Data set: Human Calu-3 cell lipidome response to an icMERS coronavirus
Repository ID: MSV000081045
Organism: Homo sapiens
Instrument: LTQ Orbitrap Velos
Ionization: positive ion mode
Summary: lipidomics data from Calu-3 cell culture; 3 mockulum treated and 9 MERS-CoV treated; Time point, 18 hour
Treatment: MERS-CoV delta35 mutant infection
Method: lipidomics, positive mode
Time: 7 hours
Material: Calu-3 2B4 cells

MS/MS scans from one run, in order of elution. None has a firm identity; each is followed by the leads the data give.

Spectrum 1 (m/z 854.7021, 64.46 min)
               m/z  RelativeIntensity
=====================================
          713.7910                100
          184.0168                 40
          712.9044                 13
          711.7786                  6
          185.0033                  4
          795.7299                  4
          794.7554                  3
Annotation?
Best ion formula, uncertain: C47H98N3NaO6P+. This ion alone may not settle the call. Much of the strong signal is not assigned to this ion.

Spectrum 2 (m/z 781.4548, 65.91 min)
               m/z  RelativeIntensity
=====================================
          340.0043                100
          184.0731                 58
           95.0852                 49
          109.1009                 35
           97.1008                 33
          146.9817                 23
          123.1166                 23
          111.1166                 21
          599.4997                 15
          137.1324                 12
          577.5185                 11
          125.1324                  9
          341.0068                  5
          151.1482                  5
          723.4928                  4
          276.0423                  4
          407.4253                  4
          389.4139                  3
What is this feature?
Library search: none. Formula: undetermined. By mass alone: 151.1482 C11H19+, 137.1324 C10H17+, 125.1324 C9H17+, 123.1166 C9H15+, 111.1166 C8H15+, 109.1009 C8H13+, 97.1008 C7H13+, 95.0852 C7H11+.

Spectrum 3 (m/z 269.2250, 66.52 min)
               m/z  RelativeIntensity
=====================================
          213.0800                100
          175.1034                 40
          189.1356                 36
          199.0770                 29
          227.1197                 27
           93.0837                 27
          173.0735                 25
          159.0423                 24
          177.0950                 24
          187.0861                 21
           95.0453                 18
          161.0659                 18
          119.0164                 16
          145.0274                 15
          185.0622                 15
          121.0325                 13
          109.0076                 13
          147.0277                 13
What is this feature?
Best ion formula, uncertain: C20H29+. This scan alone may not settle the call. Much of the strong signal is not assigned to this ion.

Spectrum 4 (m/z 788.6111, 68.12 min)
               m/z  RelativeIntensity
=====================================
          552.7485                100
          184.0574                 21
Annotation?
Best ion formula, uncertain: C44H87NO8P+. Much of the strong signal is not assigned to this ion.

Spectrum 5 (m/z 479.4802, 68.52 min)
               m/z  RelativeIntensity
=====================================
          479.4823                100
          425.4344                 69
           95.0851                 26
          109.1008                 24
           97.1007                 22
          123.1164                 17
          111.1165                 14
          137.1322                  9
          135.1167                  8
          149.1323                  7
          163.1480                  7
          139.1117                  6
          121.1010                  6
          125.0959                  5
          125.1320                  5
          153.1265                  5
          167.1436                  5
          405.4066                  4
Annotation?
Best ion formula, uncertain: C32H63O2+. Confidence 0.58.
Annotated peaks: 95.0851: C7H11+ | 97.1007: C7H13+ | 109.1008: C8H13+ | 111.1165: C8H15+ | 121.1010: C9H13+ | 123.1164: C9H15+ | 125.0959: C8H13O+ | 125.1320: C9H17+ | 135.1167: C10H15+ | 137.1322: C10H17+ | 139.1117: C9H15O+ | 149.1323: C11H17+ | 153.1265: C10H17O+ | 163.1480: C12H19+ | 167.1436: C11H19O+ | 425.4344: C28H57O2+ (loss of C4H6) | 479.4823: C32H63O2+ (precursor)

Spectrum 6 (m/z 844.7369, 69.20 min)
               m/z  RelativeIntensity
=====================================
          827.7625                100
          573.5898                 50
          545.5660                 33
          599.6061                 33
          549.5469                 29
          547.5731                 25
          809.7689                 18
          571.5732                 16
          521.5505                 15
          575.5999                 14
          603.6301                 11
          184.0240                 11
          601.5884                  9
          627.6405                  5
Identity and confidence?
Best ion formula, uncertain: C53H98NO6+. This scan alone may not settle the call.

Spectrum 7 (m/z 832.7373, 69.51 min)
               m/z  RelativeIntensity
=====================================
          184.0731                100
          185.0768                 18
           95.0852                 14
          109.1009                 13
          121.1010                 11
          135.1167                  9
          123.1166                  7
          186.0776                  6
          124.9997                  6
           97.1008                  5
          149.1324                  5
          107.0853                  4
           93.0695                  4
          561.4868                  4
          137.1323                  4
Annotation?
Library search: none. Formula: undetermined. By mass alone: 135.1167 C10H15+, 123.1166 C9H15+, 121.1010 C9H13+, 109.1009 C8H13+, 95.0852 C7H11+.

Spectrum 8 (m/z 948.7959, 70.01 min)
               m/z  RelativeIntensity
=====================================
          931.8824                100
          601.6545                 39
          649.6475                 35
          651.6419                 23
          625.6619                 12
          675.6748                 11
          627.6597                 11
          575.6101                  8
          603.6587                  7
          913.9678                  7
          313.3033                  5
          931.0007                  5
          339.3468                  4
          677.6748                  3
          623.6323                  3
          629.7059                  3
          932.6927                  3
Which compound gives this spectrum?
Best ion formula, uncertain: C61H106NO6+.

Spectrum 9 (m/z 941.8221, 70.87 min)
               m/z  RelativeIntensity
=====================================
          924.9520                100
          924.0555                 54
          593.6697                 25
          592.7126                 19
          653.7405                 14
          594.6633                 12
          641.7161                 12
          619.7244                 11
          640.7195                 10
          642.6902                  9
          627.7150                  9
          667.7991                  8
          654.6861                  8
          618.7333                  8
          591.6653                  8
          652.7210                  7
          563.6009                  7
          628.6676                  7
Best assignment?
Best ion formula, uncertain: C59H109N2O6+. This ion alone may not settle the call.

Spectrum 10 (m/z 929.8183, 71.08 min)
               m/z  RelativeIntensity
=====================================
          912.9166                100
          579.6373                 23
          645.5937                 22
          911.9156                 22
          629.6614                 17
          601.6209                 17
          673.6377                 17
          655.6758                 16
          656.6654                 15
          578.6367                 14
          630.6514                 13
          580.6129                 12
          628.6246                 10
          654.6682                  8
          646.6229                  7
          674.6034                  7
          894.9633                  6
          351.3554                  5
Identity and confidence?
Best ion formula, uncertain: C58H109N2O6+. This ion alone may not settle the call.

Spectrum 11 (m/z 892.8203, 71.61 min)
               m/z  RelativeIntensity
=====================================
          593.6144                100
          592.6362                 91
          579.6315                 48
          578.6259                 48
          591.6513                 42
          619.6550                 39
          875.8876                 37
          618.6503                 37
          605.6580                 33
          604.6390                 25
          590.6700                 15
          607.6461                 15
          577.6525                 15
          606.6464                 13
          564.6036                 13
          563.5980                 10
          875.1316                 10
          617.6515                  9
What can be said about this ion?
Best ion formula, uncertain: C56H108NO6+. The selected precursor is its M+2 isotope peak.

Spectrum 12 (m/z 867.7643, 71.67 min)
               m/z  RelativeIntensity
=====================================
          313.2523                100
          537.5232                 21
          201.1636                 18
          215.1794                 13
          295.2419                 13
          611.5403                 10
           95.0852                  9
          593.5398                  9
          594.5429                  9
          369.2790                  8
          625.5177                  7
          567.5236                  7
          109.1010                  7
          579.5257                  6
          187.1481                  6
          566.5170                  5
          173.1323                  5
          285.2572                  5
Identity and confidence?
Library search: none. Formula: undetermined. By mass alone: 173.1323 C13H17+, 109.1010 C8H13+, 95.0852 C7H11+.

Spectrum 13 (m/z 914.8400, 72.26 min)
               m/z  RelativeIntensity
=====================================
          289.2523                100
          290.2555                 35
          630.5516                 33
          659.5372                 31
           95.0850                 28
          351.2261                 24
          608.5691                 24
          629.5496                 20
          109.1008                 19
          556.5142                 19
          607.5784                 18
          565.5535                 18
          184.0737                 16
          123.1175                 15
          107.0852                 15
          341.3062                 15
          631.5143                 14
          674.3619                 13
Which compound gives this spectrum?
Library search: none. Formula: undetermined. By mass alone: 123.1175 C9H15+, 109.1008 C8H13+, 107.0852 C8H11+, 95.0850 C7H11+.

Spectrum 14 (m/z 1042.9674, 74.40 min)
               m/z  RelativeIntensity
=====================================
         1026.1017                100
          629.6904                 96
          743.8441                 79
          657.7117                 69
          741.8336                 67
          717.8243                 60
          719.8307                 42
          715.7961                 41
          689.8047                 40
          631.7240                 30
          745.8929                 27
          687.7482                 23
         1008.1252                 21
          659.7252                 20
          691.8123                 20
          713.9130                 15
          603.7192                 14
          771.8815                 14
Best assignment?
Best ion formula, uncertain: C67H128NO6+.

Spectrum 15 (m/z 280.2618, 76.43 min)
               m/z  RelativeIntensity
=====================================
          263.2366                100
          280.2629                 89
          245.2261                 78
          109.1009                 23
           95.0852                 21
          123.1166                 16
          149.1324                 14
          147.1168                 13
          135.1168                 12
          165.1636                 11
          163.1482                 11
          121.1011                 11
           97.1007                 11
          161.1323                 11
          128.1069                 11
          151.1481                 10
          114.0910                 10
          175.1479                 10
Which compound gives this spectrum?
Probably FA 18:2 amide, C18H33NO, as [M+H]+. Confidence 0.84.
Annotated peaks: 95.0852: C7H11+ (loss of C11H23NO) | 97.1007: C7H13+ (loss of C11H21NO) | 109.1009: C8H13+ (loss of C10H21NO) | 114.0910: C6H12NO+ (loss of C12H22) | 121.1011: C9H13+ (loss of C9H21NO) | 123.1166: C9H15+ (loss of C9H19NO) | 128.1069: C7H14NO+ (loss of C11H20) | 135.1168: C10H15+ (loss of C8H19NO) | 147.1168: C11H15+ (loss of C7H19NO) | 149.1324: C11H17+ (loss of C7H17NO) | 151.1481: C11H19+ (loss of C7H15NO) | 163.1482: C12H19+ (loss of C6H15NO) | 165.1636: C12H21+ (loss of C6H13NO) | 245.2261: C18H29+ (loss of H2O + NH3) | 263.2366: C18H31O+ (loss of NH3) | 280.2629: C18H34NO+ (precursor)

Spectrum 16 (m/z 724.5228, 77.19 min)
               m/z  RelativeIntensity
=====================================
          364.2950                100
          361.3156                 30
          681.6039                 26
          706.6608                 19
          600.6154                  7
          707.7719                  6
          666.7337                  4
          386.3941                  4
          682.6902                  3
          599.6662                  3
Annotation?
Composition C41H75NO7P+; not identified further. This scan alone may not settle the call.

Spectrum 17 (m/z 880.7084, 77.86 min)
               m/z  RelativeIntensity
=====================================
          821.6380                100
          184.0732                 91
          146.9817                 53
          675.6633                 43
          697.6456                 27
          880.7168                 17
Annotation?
Best ion formula, uncertain: C50H100NNaO7P+. Confidence 0.75.
Annotated peaks: 146.9817: C2H5NaO4P+ | 821.6380: C47H91NaO7P+ (loss of C3H9N) | 880.7168: C50H100NNaO7P+ (precursor)

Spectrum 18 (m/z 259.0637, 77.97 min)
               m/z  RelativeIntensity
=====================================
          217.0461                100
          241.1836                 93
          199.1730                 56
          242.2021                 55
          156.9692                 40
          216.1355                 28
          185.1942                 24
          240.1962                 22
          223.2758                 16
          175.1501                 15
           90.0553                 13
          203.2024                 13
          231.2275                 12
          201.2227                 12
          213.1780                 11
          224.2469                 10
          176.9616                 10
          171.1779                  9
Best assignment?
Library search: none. Formula: undetermined.

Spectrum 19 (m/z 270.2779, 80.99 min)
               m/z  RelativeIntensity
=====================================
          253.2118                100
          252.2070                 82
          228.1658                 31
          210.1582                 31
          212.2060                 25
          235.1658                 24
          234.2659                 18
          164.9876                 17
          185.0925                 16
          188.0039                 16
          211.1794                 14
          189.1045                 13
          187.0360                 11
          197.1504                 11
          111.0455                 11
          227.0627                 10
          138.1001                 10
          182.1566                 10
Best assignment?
Best ion formula, uncertain: C17H36NO+. Much of the strong signal is not assigned to this ion.

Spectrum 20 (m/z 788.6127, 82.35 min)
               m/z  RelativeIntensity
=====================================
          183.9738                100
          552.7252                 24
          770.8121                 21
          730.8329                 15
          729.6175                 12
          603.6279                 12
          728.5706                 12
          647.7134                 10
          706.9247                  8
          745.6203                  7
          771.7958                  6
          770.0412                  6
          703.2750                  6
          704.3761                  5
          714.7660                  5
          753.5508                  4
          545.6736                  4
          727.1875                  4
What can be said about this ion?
Best ion formula, uncertain: C44H87NO8P+.

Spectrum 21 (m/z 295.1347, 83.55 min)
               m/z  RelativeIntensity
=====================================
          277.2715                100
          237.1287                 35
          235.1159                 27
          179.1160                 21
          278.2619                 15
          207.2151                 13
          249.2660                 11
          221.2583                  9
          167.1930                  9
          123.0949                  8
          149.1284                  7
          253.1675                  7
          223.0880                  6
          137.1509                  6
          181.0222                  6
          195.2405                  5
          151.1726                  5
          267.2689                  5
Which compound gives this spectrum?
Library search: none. Formula: undetermined. Mass differences fit C2H4O2 to 235.1159.

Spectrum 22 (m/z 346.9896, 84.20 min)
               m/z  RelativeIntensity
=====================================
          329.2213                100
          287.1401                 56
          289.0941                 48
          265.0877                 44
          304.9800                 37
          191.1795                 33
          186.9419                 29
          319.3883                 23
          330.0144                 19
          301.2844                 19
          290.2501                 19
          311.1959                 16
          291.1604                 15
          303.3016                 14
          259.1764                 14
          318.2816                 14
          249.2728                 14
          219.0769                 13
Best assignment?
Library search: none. Formula: undetermined. Mass differences fit C2H2O to 304.9800.

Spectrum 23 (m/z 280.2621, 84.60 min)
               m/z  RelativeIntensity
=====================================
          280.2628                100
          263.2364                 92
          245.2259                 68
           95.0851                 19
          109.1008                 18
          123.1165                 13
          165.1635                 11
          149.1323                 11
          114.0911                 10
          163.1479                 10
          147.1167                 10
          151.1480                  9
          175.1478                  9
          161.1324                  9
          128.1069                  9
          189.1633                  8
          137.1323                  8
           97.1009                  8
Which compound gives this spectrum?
Probably FA 18:2 amide, C18H33NO, as [M+H]+. Confidence 0.79.
Annotated peaks: 95.0851: C7H11+ (loss of C11H23NO) | 97.1009: C7H13+ (loss of C11H21NO) | 109.1008: C8H13+ (loss of C10H21NO) | 114.0911: C6H12NO+ (loss of C12H22) | 123.1165: C9H15+ (loss of C9H19NO) | 128.1069: C7H14NO+ (loss of C11H20) | 137.1323: C10H17+ (loss of C8H17NO) | 147.1167: C11H15+ (loss of C7H19NO) | 149.1323: C11H17+ (loss of C7H17NO) | 151.1480: C11H19+ (loss of C7H15NO) | 163.1479: C12H19+ (loss of C6H15NO) | 165.1635: C12H21+ (loss of C6H13NO) | 245.2259: C18H29+ (loss of H2O + NH3) | 263.2364: C18H31O+ (loss of NH3) | 280.2628: C18H34NO+ (precursor)

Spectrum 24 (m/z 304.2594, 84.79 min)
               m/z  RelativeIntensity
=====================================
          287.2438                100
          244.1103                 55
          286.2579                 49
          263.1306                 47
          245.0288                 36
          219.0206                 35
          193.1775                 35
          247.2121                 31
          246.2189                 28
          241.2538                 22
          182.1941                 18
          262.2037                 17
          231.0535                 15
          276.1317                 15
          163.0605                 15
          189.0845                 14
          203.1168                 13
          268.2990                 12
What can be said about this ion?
Composition C18H35NNaO+; not identified further. This ion alone may not settle the call. Much of the strong signal is not assigned to this ion.

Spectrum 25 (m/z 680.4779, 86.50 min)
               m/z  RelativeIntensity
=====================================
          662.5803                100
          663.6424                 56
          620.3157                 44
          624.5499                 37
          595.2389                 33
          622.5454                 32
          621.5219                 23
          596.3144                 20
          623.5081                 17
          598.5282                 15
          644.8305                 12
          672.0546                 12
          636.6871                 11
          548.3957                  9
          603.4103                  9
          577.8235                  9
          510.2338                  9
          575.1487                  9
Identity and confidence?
Best ion formula, uncertain: C42H67NO4P+. This ion alone may not settle the call. Much of the strong signal is not assigned to this ion.
